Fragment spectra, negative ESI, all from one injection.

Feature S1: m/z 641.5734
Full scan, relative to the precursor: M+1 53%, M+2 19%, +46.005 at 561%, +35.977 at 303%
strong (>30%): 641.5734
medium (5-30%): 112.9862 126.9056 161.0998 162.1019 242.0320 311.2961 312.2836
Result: Ion formula probably C39H77O6-. It comes off at 10.7 min.

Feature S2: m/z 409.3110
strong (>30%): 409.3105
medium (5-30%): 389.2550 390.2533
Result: Composition C28H41O2-; not identified further. A better scan would help confirm this. The spectrum may be mixed. It comes off at 10.7 min.

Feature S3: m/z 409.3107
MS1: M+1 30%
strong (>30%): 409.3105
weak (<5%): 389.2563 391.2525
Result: Composition C28H41O2-; not identified further. A better scan would help confirm this. It comes off at 10.7 min.

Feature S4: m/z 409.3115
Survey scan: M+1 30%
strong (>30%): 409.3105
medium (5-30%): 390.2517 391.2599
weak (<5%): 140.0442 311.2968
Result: Ion formula probably C28H41O2-. It comes off at 10.7 min.

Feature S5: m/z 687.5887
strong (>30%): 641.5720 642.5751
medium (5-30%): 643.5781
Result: Likely inorganic or metal-containing ion. A better scan would help confirm this. Estimated probability 0.63. It comes off at 10.7 min.

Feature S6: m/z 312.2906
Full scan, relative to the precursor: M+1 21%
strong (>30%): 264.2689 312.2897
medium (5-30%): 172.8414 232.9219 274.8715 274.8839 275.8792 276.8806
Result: Ion formula probably C19H38NO2-. It comes off at 10.8 min.

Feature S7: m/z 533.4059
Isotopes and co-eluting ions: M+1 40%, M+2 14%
strong (>30%): 473.3846 [C27H53O6- loss of C2H4O2] 474.3870
medium (5-30%): 126.9051 475.3868
Result: Ion formula probably C29H57O8-. Another ion of the same compound would help confirm this. Estimated probability 0.69. It comes off at 10.8 min.

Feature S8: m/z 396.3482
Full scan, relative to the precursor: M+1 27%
strong (>30%): 221.0628 336.3274 [C22H42NO- loss of C2H4O2]
Result: Ion formula probably C24H46NO3-. A better scan would help confirm this. Estimated probability 0.81. It comes off at 10.8 min.

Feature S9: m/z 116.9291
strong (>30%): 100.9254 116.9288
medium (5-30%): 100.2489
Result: Likely inorganic or metal-containing ion. A better scan would help confirm this. Estimated probability 0.77. It comes off at 10.8 min.

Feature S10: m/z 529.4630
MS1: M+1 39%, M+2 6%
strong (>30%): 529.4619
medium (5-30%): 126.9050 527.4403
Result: Ion formula probably C35H61O3-. A better scan would help confirm this. It comes off at 10.8 min.

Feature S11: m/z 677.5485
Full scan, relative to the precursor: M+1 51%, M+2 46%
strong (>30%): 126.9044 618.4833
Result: Likely inorganic or metal-containing ion. A better scan would help confirm this. Estimated probability 0.78. It comes off at 10.8 min.

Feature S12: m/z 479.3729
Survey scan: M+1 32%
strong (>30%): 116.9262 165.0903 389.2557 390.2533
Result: Ion formula probably C29H51O5-. A better scan would help confirm this. Much of the strong signal is not assigned to this ion. It comes off at 11.0 min.

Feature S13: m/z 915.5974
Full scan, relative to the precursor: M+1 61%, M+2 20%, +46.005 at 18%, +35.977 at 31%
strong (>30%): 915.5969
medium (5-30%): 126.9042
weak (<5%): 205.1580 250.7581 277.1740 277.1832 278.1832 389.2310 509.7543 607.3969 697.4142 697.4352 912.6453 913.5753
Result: Ion formula probably C56H83O10-. A better scan would help confirm this. It comes off at 11.0 min.

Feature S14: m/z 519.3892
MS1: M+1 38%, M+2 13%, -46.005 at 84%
strong (>30%): 473.3842 [C27H53O6- loss of CH2O2] 474.3866
medium (5-30%): 475.3861
Result: Ion formula probably C28H55O8-. Estimated probability 0.72. It comes off at 11.0 min.

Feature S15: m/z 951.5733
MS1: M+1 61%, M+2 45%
strong (>30%): 951.5730 [C56H84ClO10- (precursor)]
medium (5-30%): 915.5974 [C56H83O10- loss of HCl] 916.5921
weak (<5%): 126.9061 465.1990 [C32H30ClO-] 473.3832 [C27H53O6-] 618.4708
Result: Ion C56H84ClO10-, likely [M+Cl]- of C56H84O10; structure open. Another ion of the same compound would help confirm this. Estimated probability 0.75. It comes off at 11.0 min.

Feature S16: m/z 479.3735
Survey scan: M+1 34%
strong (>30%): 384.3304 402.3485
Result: Ion formula probably C29H51O5-. A better scan would help confirm this. It comes off at 11.0 min.

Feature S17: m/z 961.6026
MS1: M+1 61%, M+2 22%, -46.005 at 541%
strong (>30%): 915.5953 [C49H88O13P- loss of CH2O2] 916.6025 [C49H89O13P-•]
medium (5-30%): 126.9037 917.6027
Result: Ion formula probably C50H90O15P-. Estimated probability 0.59. It comes off at 11.0 min.

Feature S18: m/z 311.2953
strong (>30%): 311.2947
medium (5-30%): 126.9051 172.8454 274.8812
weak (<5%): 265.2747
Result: Ion formula probably C20H39O2-. It comes off at 11.0 min.

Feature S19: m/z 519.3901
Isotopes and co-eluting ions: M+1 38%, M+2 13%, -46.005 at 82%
strong (>30%): 473.3831 [C27H53O6- loss of CH2O2] 474.3886
medium (5-30%): 475.3887
weak (<5%): 353.3295
Result: Ion formula probably C28H55O8-. A better scan would help confirm this. Estimated probability 0.82. It comes off at 11.0 min.

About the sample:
Source: Asparagopsis taxiformis
Mass spectrometer: Bruker timsTOF
Material: gametophyte thalli
Time: Fall
Sampling year: 2021
Sample metadata: temp: 27; chromatography: Reversed phase; Phenomenex Kinetex C18 (50 x 2.1mm,1.7um); fractiontype: F'
Project: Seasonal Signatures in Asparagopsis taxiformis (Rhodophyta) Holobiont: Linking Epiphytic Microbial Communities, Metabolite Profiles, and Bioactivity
